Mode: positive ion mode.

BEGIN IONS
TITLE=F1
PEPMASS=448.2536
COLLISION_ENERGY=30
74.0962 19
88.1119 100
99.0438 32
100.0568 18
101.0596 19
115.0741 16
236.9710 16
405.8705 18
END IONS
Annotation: Ion formula probably C21H38NO9+. This ion alone may not settle the call. Confidence 0.73. The spectrum may be mixed. Elutes at 0.6 min.
Annotated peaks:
- 74.0962 C4H12N+
- 88.1119 C5H14N+
- 99.0438 C5H7O2+
- 101.0596 C5H9O2+

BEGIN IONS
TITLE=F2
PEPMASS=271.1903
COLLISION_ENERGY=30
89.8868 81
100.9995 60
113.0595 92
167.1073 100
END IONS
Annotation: Ion formula C15H27O4+; adduct and structure open. A better scan would help confirm this. Confidence 0.92. The spectrum may be mixed. Elutes at 0.6 min.
Annotated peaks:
- 113.0595 C6H9O2+
- 167.1073 C10H15O2+

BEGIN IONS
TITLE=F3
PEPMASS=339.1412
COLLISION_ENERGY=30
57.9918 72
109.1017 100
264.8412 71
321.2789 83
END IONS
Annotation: Ion formula C15H24NaO7+; adduct and structure open. This ion alone may not settle the call. Much of the strong signal is not assigned to this ion. The spectrum may be mixed. Elutes at 0.6 min.

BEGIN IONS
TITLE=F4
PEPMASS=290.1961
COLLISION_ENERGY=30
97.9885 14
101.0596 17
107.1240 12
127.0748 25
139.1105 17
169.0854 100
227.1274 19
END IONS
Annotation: Ion formula probably C14H28NO5+. A better scan would help confirm this. Much of the strong signal is not assigned to this ion. The spectrum may be mixed. Elutes at 0.6 min.

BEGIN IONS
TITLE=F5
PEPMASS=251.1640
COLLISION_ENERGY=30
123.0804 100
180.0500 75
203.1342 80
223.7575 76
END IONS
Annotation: Ion formula probably C15H23O3+. Much of the strong signal is not assigned to this ion. Elutes at 0.6 min.

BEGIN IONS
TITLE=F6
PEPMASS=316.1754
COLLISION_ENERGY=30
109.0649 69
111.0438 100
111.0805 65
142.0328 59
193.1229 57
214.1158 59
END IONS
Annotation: Ion formula probably C15H26NO6+. A better scan would help confirm this. Confidence 0.85. The spectrum may be mixed. Elutes at 0.6 min.
Annotated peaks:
- 109.0649 C7H9O+
- 111.0438 C6H7O2+
- 111.0805 C7H11O+
- 193.1229 C12H17O2+

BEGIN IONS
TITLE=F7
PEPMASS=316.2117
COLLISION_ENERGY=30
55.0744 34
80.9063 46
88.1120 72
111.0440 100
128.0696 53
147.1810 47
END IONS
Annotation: Ion formula probably C16H30NO5+. Confidence 0.69. The spectrum may be mixed. Elutes at 0.6 min.
Annotated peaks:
- 88.1120 C5H14N+
- 111.0440 C6H7O2+
- 128.0696 C6H10NO2+

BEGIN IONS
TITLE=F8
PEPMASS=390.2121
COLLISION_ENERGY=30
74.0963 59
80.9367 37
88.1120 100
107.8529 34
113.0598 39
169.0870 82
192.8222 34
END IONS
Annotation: Ion formula probably C18H32NO8+. A better scan would help confirm this. Confidence 0.80. The spectrum may be mixed. Elutes at 0.6 min.
Annotated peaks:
- 113.0598 C6H9O2+

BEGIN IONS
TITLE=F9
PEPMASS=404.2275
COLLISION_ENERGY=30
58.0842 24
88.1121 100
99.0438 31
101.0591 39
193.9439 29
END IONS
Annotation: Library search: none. No confident formula. Small ions: 101.0591 C5H9O2+, 99.0438 C5H7O2+, 88.1121 C5H14N+. The spectrum may be mixed. Elutes at 0.6 min.

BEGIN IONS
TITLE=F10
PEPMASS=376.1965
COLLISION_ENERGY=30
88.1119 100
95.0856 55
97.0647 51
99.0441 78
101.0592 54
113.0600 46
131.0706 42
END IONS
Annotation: Ion formula probably C17H30NO8+. Confidence 0.85. The spectrum may be mixed. Elutes at 0.6 min.
Annotated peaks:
- 95.0856 C7H11+
- 97.0647 C6H9O+
- 99.0441 C5H7O2+
- 101.0592 C5H9O2+
- 113.0600 C6H9O2+
- 131.0706 C6H11O3+

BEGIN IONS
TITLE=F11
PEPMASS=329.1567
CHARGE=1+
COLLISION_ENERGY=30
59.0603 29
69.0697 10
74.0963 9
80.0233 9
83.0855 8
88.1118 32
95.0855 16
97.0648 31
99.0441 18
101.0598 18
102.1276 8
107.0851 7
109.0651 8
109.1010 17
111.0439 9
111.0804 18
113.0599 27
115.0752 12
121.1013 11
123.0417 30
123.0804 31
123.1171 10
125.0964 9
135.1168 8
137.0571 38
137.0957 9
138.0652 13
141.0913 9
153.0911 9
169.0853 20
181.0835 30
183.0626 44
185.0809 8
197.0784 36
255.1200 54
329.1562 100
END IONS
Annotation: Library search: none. No confident formula. Small ions: 153.0911 C9H13O2+, 137.0957 C9H13O+, 135.1168 C10H15+, 123.0804 C8H11O+, 121.1013 C9H13+, 115.0752 C6H11O2+, 113.0599 C6H9O2+, 111.0804 C7H11O+, 111.0439 C6H7O2+, 109.1010 C8H13+, 107.0851 C8H11+, 102.1276 C6H16N+, 101.0598 C5H9O2+, 99.0441 C5H7O2+, 97.0648 C6H9O+, 95.0855 C7H11+, 88.1118 C5H14N+, 83.0855 C6H11+, 74.0963 C4H12N+, 69.0697 C5H9+, 59.0603 C2H7N2+. The spectrum may be mixed. Elutes at 0.6 min.

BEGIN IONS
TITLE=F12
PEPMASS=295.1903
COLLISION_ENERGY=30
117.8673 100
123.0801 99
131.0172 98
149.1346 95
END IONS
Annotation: Ion formula probably C17H27O4+. A better scan would help confirm this. The spectrum may be mixed. Elutes at 0.6 min.

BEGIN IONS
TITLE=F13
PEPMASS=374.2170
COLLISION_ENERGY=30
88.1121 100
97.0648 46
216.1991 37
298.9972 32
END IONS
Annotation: Ion formula probably C18H32NO7+. A better scan would help confirm this. Confidence 0.84. The spectrum may be mixed. Elutes at 0.6 min.
Ranked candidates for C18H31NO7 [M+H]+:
- triethyl 1-acetamidoheptane-1,1,7-tricarboxylate, CCOC(=O)CCCCCCC(NC(C)=O)(C(=O)OCC)C(=O)OCC (0.13)
- something else (0.87)
Annotated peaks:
- 88.1121 C5H14N+
- 97.0648 C6H9O+

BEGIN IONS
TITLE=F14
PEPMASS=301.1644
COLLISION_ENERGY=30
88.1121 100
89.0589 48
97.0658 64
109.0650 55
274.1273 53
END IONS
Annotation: Ion formula probably C15H25O6+. This ion alone may not settle the call. Elutes at 0.6 min.

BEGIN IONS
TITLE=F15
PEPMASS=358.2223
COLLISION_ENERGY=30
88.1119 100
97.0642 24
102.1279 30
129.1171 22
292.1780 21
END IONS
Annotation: Ion formula probably C18H32NO6+. A better scan would help confirm this. Confidence 0.83. The spectrum may be mixed. Elutes at 0.6 min.
Annotated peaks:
- 88.1119 C5H14N+
- 97.0642 C6H9O+
- 102.1279 C6H16N+

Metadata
Acquired on: Thermo Orbitrap ID-X Tribrid
Run type: pooled QC
Method: positive mode lipidomics, C18
Sample: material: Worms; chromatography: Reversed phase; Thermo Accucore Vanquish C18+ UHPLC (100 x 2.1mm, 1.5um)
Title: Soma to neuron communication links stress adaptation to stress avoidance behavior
